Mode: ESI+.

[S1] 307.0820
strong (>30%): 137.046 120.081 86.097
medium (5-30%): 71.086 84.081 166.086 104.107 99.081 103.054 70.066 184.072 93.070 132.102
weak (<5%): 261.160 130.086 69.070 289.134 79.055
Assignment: Ion formula probably C16H11N4O3+. The call may need more than this one scan. Retention 3.8 min.

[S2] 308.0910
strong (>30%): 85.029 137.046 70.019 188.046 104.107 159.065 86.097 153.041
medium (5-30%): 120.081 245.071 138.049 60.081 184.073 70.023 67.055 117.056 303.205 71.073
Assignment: Small ions: 104.107 C5H14NO+, 86.097 C5H12N+, 85.029 C4H5O2+, 67.055 C5H7+, 60.081 C3H10N+. Possible markers: 104.107 (choline), 85.029 (the acylcarnitine marker). Retention 3.8 min.

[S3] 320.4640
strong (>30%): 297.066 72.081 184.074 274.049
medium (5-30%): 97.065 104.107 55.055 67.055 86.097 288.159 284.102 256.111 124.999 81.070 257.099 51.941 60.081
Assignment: Small ions: 104.107 C5H14NO+, 86.097 C5H12N+, 81.070 C6H9+, 72.081 C4H10N+, 67.055 C5H7+, 60.081 C3H10N+, 55.055 C4H7+. Retention 3.8 min.

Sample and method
Organism: Papio
Instrument: Q Exactive
Preparation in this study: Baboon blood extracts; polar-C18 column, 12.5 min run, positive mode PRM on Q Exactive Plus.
Material: blood
Method: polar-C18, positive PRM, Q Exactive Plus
Title: Massive UTEP BB Pos PRM 04192019
